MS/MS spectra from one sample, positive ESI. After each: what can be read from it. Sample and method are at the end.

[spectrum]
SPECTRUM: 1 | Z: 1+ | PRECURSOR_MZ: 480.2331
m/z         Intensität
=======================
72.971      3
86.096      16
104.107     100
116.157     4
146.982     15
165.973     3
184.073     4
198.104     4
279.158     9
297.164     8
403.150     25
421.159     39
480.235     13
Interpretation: Ion formula probably C19H40NNaO9P+. Another ion of the same compound would help confirm this. (p = 0.55). RT = 3.6 min.
Fragment ions: 86.096: C5H12N+ | 104.107: C5H14NO+ | 146.982: C2H5NaO4P+ | 421.159: C16H31NaO9P+ (C3H9N lost) | 480.235: C19H40NNaO9P+ precursor

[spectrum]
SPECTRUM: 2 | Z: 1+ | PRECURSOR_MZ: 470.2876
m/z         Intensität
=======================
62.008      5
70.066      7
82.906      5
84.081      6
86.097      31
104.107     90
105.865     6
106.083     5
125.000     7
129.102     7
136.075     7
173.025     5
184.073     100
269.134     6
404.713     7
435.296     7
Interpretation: A weak lead: LPC 13:0;O, C21H44NO8P, [M+H]+. (p = 0.77). RT = 4.1 min.
Fragment ions: 70.066: C4H8N+ | 84.081: C5H10N+ | 86.097: C5H12N+ | 104.107: C5H14NO+ | 125.000: C2H6O4P+ | 136.075: C8H10NO+ | 184.073: C5H15NO4P+

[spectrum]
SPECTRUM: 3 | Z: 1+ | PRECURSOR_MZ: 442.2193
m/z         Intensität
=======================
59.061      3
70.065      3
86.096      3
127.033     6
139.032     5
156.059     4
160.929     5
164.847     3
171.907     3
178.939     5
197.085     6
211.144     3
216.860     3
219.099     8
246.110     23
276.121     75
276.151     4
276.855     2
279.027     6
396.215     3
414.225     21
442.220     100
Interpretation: Losses from the precursor: CO to 414.225. Candidate ion formulas, none certain: C21H36N3O3S2+ (72% of fragment height). If right, neutral C21H35N3O3S2, [M+H]+. Assuming C21H36N3O3S2+: assigned ions: 414.225 C20H36N3O2S2+, 276.121 C11H22N3OS2+, 246.110 C10H20N3S2+, 219.099 C9H19N2S2+, 156.059 C6H10N3S+, 139.032 C6H7N2S+, 127.033 C5H7N2S+, 70.065 C4H8N+. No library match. RT = 4.0 min

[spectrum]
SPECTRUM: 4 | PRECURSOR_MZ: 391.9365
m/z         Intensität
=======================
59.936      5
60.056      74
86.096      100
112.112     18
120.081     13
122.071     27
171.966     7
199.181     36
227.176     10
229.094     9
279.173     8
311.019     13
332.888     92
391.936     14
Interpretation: Low-mass fragments fit 122.071 C6H8N3+, 120.081 C8H10N+, 112.112 C7H14N+, 86.096 C5H12N+. Commonly read as 86.096 (leucine or isoleucine immonium), though other structures fit. No formula scored well. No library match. RT = 3.4 min

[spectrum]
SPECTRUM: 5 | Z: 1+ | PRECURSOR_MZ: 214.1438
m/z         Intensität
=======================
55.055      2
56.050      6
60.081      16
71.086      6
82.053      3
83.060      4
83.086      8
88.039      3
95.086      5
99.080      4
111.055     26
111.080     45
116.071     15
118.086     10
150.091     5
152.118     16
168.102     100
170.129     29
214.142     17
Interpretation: Likely formula C11H19NO3 ([M+H]+, ion C11H20NO3+). (p = 0.89). RT = 3.1 min.
Fragment ions: 56.050: C3H6N+ | 60.081: C3H10N+ | 71.086: C5H11+ | 83.086: C6H11+ | 95.086: C7H11+ | 99.080: C6H11O+ | 111.080: C7H11O+ | 116.071: C5H10NO2+ (C6H10O lost) | 118.086: C5H12NO2+ (C6H8O lost) | 150.091: C9H12NO+ (C2H8O2 lost) | 168.102: C9H14NO2+ (C2H6O lost) | 214.142: C11H20NO3+ precursor

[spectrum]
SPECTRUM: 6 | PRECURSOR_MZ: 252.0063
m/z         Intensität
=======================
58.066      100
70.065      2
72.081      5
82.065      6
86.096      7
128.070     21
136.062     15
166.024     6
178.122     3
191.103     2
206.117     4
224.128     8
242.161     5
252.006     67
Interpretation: Low-mass fragments fit 166.024 C6H4N3O3+. No formula scored well. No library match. RT = 4.0 min

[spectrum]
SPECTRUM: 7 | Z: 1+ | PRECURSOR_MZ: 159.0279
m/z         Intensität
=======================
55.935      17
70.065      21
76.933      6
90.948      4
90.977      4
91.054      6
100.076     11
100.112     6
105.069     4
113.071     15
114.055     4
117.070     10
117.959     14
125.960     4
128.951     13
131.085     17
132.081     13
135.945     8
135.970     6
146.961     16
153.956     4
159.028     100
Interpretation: Ion formula probably C5H4N4NaO+. Another ion of the same compound would help confirm this. RT = 3.3 min

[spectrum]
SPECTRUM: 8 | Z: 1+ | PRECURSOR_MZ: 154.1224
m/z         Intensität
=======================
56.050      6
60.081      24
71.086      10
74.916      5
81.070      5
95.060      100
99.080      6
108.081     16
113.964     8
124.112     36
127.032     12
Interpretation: Likely formula C9H15NO ([M+H]+, ion C9H16NO+). RT = 4.0 min

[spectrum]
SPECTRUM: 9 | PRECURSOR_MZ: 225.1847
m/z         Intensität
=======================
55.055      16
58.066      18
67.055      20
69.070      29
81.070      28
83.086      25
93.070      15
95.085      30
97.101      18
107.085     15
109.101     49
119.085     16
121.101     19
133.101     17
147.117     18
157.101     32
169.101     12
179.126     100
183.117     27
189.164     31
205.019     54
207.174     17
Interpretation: The ion is C14H25O2+. (p = 0.99). RT = 4.1 min.
Fragment ions: 55.055: C4H7+ | 67.055: C5H7+ | 69.070: C5H9+ | 81.070: C6H9+ | 83.086: C6H11+ | 93.070: C7H9+ | 95.085: C7H11+ | 97.101: C7H13+ | 107.085: C8H11+ | 109.101: C8H13+ | 119.085: C9H11+ | 147.117: C11H15+ (C3H10O2 lost) | 189.164: C14H21+ (2 H2O lost) | 207.174: C14H23O+ (H2O lost)

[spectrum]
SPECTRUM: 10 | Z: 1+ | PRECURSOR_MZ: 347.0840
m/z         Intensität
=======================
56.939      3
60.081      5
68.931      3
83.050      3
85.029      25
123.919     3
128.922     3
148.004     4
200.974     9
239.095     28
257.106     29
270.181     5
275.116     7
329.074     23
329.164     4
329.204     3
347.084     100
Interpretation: Losses from the precursor: H2O to 329.074. Low-mass fragments fit 85.029 C4H5O2+, 83.050 C5H7O+, 60.081 C3H10N+. Commonly read as 85.029 (the acylcarnitine marker), though other structures fit. Candidate ion formulas, none certain: C12H19N4O4S2+ (66% of fragment height). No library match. RT = 3.5 min

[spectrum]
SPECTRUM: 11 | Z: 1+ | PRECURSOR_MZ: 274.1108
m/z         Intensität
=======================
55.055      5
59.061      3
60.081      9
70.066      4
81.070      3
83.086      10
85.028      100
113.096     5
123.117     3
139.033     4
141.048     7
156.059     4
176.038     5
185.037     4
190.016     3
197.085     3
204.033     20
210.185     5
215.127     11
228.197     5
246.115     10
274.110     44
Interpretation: Candidate ion formulas, none certain: C12H20NO4S+ (70% of fragment height). If right, neutral C12H19NO4S, [M+H]+. Assuming C12H20NO4S+: assigned ions: 246.115 C11H20NO3S+, 215.127 C11H19O4+, 204.033 C7H10NO4S+, 176.038 C6H10NO3S+, 113.096 C7H13O+, 85.028 C4H5O2+, 83.086 C6H11+, 70.066 C4H8N+, 60.081 C3H10N+, 55.055 C4H7+. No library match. RT = 3.6 min

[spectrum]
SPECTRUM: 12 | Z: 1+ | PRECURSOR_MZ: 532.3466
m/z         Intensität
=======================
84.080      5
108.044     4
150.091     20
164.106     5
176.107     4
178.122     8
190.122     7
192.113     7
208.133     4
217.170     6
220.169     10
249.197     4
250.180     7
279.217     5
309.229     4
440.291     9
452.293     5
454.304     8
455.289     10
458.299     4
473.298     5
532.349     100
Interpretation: Low-mass fragments fit 150.091 C9H12NO+, 108.044 C6H6NO+, 84.080 C5H10N+. Commonly read as 84.080 (lysine or pipecolate immonium), though other structures fit. No formula scored well. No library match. RT = 4.0 min

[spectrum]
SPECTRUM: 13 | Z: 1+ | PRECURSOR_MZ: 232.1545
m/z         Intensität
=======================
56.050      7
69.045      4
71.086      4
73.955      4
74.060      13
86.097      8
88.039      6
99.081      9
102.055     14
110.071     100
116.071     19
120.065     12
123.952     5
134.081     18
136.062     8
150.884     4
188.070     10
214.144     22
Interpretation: Ion formula probably C11H22NO4+. RT = 3.1 min

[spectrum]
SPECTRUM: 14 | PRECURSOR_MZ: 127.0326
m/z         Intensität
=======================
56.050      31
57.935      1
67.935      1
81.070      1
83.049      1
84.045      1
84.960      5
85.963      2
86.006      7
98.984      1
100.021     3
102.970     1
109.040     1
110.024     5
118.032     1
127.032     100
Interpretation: Ion formula probably C5H7N2S+. Possibly formed in the source. (p = 0.76). RT = 3.5 min.
Fragment ions: 56.050: C3H6N+ (C2HNS lost) | 86.006: C3H4NS+ (C2H3N lost) | 100.021: C4H6NS+ (HCN lost) | 127.032: C5H7N2S+ precursor

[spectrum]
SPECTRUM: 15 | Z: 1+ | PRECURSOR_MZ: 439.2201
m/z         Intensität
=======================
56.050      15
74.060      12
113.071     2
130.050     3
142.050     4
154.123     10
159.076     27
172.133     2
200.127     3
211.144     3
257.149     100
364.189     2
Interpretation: Low-mass fragments fit 159.076 C6H11N2O3+, 154.123 C9H16NO+, 74.060 C3H8NO+, 56.050 C3H6N+. Candidate ion formulas, none certain: C23H32N2NaO5+ (98% of fragment height). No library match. RT = 3.9 min

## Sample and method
Source given for the study: environmental samples
Instrument: Q Exactive
Sample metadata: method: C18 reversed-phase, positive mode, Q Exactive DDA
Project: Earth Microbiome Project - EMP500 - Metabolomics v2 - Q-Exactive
Keywords: Earth Microbiome Project, Sequencing, Soil, Sediment, Animal, Water
